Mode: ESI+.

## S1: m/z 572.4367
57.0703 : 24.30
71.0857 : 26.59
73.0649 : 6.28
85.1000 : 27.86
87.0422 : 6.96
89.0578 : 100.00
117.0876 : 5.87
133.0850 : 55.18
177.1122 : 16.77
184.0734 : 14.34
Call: Ion formula C28H62NO10+; adduct and structure open. It comes off at 998 s.
Assigned peaks: m/z 57.0703 C4H9+ | m/z 71.0857 C5H11+ | m/z 73.0649 C4H9O+ | m/z 85.1000 C6H13+ | m/z 133.0850 C6H13O3+ | m/z 177.1122 C8H17O4+

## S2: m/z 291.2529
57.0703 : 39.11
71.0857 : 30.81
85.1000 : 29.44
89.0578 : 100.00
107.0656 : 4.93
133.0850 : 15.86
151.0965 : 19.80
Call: Ion formula C16H35O4+; adduct and structure open. It comes off at 999 s.
Assigned peaks: m/z 57.0703 C4H9+ | m/z 71.0857 C5H11+ | m/z 85.1000 C6H13+ | m/z 151.0965 C6H15O4+

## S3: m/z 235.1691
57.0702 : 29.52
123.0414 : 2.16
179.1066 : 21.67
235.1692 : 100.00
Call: Tentatively 3,5-Ditert-butyl-4-hydroxybenzaldehyde, CC(C)(C)c1cc(C=O)cc(C(C)(C)C)c1O or a related isomer (C15H22O2, [M+H]+). It comes off at 987 s.
Possible structures for C15H22O2 [M+H]+ (probability): 3,5-Ditert-butyl-4-hydroxybenzaldehyde, CC(C)(C)c1cc(C=O)cc(C(C)(C)C)c1O: 0.44 | 3,5-Di-tert-butylsalicylaldehyde, CC(C)(C)c1cc(C=O)c(O)c(C(C)(C)C)c1: 0.06 | something else: 0.50
Assigned peaks: m/z 57.0702 C4H9+ | m/z 179.1066 C11H15O2+ (C4H8 lost) | m/z 235.1692 precursor

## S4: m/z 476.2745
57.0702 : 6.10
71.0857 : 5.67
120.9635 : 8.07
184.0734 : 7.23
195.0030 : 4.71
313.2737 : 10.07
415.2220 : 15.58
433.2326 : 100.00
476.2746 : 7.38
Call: A weak lead: LPE 16:0, C21H44NO7P, [M+Na]+. It comes off at 968 s.

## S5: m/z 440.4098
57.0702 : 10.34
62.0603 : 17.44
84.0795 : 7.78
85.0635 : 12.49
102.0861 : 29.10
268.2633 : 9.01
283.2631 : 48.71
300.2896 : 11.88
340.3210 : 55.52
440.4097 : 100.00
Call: Likely formula C27H53NO3 ([M+H]+, ion C27H54NO3+). It comes off at 965 s.

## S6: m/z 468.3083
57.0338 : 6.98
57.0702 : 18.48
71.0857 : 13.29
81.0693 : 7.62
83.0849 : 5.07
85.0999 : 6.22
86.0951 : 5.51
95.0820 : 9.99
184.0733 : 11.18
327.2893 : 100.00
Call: Ion formula C22H47NO7P+; adduct and structure open. It comes off at 982 s.

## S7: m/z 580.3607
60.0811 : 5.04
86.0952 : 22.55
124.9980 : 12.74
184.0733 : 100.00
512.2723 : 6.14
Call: A weak lead: PC 20:1;O, C28H54NO9P, [M+H]+. This spectrum alone may not be enough to confirm it. It comes off at 987 s.
Assigned peaks: m/z 60.0811 C3H10N+ | m/z 86.0952 C5H12N+ | m/z 184.0733 C5H15NO4P+

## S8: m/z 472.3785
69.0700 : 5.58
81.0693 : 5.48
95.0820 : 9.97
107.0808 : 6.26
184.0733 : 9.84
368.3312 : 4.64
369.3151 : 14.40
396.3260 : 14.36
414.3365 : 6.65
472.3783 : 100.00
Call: Small ions: 107.0808 C3H11N2O2+, 81.0693 C6H9+. Formula: undetermined. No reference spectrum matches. It comes off at 993 s.

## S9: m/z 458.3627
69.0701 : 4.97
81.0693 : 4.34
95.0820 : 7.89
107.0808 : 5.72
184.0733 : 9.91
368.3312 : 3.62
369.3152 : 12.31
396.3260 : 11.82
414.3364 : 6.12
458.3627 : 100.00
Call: Small ions: 107.0808 C3H11N2O2+, 81.0693 C6H9+. Formula: undetermined. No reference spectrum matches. It comes off at 959 s.

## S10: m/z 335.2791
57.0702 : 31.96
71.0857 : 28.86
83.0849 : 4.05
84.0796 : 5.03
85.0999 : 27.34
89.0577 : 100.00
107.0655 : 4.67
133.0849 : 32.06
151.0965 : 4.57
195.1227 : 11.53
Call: Ion formula C18H39O5+; adduct and structure open. It comes off at 1001 s.
Assigned peaks: m/z 57.0702 C4H9+ | m/z 71.0857 C5H11+ | m/z 83.0849 C6H11+ | m/z 85.0999 C6H13+ | m/z 151.0965 C6H15O4+ | m/z 195.1227 C8H19O5+

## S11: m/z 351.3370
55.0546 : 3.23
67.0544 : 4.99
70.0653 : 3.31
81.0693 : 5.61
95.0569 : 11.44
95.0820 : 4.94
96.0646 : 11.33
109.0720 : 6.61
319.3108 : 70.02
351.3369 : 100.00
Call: Best ion formula, uncertain: C22H43N2O+. It comes off at 964 s.

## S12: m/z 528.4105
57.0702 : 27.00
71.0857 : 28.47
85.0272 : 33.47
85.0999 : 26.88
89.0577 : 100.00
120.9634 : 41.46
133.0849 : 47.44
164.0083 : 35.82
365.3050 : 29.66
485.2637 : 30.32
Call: Best ion formula, uncertain: C26H58NO9+. It comes off at 998 s.

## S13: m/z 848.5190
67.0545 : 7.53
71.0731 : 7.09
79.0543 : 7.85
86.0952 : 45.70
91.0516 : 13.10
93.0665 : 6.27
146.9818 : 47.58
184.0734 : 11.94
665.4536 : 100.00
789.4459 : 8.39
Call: Likely formula C48H76NO8P ([M+Na]+, ion C48H76NNaO8P+). It comes off at 997 s.
Assigned peaks: m/z 67.0545 C5H7+ | m/z 79.0543 C6H7+ | m/z 86.0952 C5H12N+ | m/z 146.9818 C2H5NaO4P+ | m/z 665.4536 C45H61O4+

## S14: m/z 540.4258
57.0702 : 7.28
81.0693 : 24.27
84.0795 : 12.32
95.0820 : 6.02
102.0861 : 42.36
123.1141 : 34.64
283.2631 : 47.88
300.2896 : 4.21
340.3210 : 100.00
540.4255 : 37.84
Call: Likely formula C31H57NO6 ([M+H]+, ion C31H58NO6+). It comes off at 992 s.

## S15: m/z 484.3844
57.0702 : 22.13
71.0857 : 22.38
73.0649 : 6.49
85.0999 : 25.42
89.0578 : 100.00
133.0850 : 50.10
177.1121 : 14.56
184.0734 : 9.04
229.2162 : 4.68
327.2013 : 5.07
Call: Ion formula C24H54NO8+; adduct and structure open. It comes off at 1000 s.
Assigned peaks: m/z 57.0702 C4H9+ | m/z 71.0857 C5H11+ | m/z 73.0649 C4H9O+ | m/z 85.0999 C6H13+ | m/z 133.0850 C6H13O3+ | m/z 177.1121 C8H17O4+

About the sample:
Organism or sample type: Caenorhabditis elegans
Acquired on: Q Exactive HF
Study design: Comparative metabolomics of C. elegans mutants lacking lysosome-related organelles (glo-1) or carboxylesterases (cest genes) against wild type, to find which modular ascarosides and glucosides depend on them. Worm body (endo) and spent medium (exo) extracts were analysed.
Sample metadata: method: positive ion mode; material: worm body (endo-metabolome); genotype: cest-33 mutant
Title: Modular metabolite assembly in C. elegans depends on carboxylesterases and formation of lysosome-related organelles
